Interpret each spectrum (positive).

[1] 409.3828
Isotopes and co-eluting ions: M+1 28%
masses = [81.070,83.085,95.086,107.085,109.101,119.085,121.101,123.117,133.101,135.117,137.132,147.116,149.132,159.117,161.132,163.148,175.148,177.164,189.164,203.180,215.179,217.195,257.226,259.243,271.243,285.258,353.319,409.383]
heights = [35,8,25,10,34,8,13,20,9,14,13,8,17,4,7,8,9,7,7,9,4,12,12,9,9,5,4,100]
assignment = ["C6H9+","C6H11+","C7H11+","C8H11+","C8H13+","C9H11+","C9H13+","C9H15+","C10H13+","C10H15+","C10H17+","C11H15+","C11H17+","C12H15+","C12H17+","C12H19+","C13H19+","C13H21+","C14H21+","C15H23+","C16H23+","C16H25+","C19H29+","C19H31+","C20H31+","C21H33+","C26H41+","C30H49+ precursor"]
Annotation: The ion is C30H49+. A better scan would help confirm this. Confidence 0.98. Retention time: 9.6 min. Collision energy 30.

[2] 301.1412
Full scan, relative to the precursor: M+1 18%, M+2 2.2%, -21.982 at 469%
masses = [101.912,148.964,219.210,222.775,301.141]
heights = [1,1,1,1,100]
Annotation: The ion is C16H22NaO4+. This ion alone may not settle the call. Retention time: 9.8 min. Collision energy 30.

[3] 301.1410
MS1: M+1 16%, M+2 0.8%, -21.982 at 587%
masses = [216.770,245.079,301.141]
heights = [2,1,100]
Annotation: The ion is C16H22NaO4+. This ion alone may not settle the call. Retention time: 10.2 min. Collision energy 30.

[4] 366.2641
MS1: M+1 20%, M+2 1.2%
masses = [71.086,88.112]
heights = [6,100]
assignment = ["C5H11+","C5H14N+"]
Annotation: Ion formula probably C21H36NO4+. Confidence 0.74. Retention time: 10.0 min. Collision energy 30.

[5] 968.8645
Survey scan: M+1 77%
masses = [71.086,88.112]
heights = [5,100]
assignment = ["C5H11+",""]
Annotation: Ion formula probably C62H114NO6+. Confidence 0.82. Retention time: 10.2 min. Collision energy 30.

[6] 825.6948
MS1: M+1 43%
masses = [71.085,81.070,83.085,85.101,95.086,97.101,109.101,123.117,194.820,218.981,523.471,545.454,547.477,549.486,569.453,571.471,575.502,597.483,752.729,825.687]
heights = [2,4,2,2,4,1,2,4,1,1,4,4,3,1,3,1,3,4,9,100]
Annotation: Fragments with one fitting formula: 123.117 C9H15+, 109.101 C8H13+, 97.101 C7H13+, 95.086 C7H11+, 85.101 C6H13+, 83.085 C6H11+, 81.070 C6H9+, 71.085 C5H11+. Retention time: 9.9 min. Collision energy 30.

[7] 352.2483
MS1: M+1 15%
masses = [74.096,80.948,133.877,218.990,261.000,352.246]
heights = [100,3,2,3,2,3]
assignment = ["C4H12N+","","","","","C20H34NO4+ precursor"]
Annotation: Ion formula probably C20H34NO4+. Confidence 0.51. Retention time: 9.5 min. Collision energy 30.

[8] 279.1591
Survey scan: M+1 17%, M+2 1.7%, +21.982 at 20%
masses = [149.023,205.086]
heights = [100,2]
assignment = ["C8H5O3+",""]
Annotation: [M+H]+ of C16H22O4; a weak lead is Dibutyl phthalate, CCCCOC(=O)c1ccccc1C(=O)OCCCC or something close to it. Confidence 0.61. Retention time: 9.8 min. Collision energy 30.
Possible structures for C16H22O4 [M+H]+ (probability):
Dibutyl phthalate, CCCCOC(=O)c1ccccc1C(=O)OCCCC: 0.44
Diisobutyl phthalate, CC(C)COC(=O)c1ccccc1C(=O)OCC(C)C: 0.06
Octyl hydrogen phthalate, CCCCCCCCOC(=O)c1ccccc1C(=O)O: 0.05
not listed: 0.45

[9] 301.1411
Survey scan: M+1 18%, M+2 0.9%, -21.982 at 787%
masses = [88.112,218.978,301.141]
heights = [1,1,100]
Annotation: The ion is C16H22NaO4+. This ion alone may not settle the call. Retention time: 10.1 min. Collision energy 30.

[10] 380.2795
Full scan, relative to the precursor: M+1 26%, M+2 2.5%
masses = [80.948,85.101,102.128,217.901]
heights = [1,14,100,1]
assignment = ["","C6H13+","C6H16N+",""]
Annotation: Ion formula probably C22H38NO4+. Confidence 0.82. Retention time: 10.1 min. Collision energy 30.

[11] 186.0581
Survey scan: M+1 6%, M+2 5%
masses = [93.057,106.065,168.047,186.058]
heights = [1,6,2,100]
assignment = ["C6H7N+•","C7H8N+","C8H10NOS+","C8H12NO2S+ precursor"]
Annotation: Ion formula probably C8H12NO2S+. The call may need more than this one scan. Confidence 0.82. Retention time: 10.2 min. Collision energy 30.

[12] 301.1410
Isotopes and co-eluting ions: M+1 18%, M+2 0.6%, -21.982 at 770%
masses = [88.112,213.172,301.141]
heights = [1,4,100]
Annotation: The ion is C16H22NaO4+. This ion alone may not settle the call. Retention time: 9.6 min. Collision energy 30.

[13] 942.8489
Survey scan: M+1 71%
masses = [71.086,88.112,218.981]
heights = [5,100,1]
assignment = ["C5H11+","",""]
Annotation: Ion formula probably C60H112NO6+. Confidence 0.64. Retention time: 10.0 min. Collision energy 30.

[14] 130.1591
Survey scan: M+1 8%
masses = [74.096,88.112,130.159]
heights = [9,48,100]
assignment = ["C4H12N+","C5H14N+","C8H20N+ precursor"]
Annotation: The ion is C8H20N+. Confidence 1.00. Retention time: 9.7 min. Collision energy 30.

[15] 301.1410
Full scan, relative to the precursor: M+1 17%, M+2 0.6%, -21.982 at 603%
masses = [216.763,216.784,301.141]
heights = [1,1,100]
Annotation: The ion is C16H22NaO4+. This ion alone may not settle the call. Retention time: 9.5 min. Collision energy 30.

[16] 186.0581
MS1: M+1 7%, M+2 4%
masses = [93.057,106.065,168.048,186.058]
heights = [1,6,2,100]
assignment = ["C6H7N+•","C7H8N+","C8H10NOS+","C8H12NO2S+ precursor"]
Annotation: Ion formula probably C8H12NO2S+. The call may need more than this one scan. Confidence 0.83. Retention time: 9.5 min. Collision energy 30.

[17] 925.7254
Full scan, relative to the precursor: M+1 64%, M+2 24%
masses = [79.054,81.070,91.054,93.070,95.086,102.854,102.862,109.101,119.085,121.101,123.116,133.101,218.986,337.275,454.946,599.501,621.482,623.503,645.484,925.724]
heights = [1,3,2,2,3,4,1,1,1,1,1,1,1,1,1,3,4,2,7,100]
assignment = ["C6H7+","C6H9+","C7H7+","C7H9+","C7H11+","","","C8H13+","C9H11+","C9H13+","C9H15+","C10H13+","","","","C37H68NaO4+","","C41H67O4+","C41H66NaO4+","C59H98NaO6+ precursor"]
Annotation: Ion formula probably C59H98NaO6+. Retention time: 9.5 min. Collision energy 30.

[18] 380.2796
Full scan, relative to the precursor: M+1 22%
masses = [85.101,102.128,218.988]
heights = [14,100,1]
assignment = ["C6H13+","C6H16N+",""]
Annotation: Ion formula probably C22H38NO4+. Confidence 0.76. Retention time: 10.0 min. Collision energy 30.

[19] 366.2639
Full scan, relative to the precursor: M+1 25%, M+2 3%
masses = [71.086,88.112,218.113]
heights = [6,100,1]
assignment = ["C5H11+","C5H14N+",""]
Annotation: Ion formula probably C21H36NO4+. Confidence 0.64. Retention time: 9.5 min. Collision energy 30.

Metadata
Organism or sample type: Homo sapiens
Instrument: Thermo Q Exactive HF hybrid Orbitrap
Mass range: lowmz
Method: reversed phase C18, positive mode
Time: 12 days
Treatment: fatty acid supplementation
Material: iPSC-derived cardiomyocytes
Genotype: wild type
Study: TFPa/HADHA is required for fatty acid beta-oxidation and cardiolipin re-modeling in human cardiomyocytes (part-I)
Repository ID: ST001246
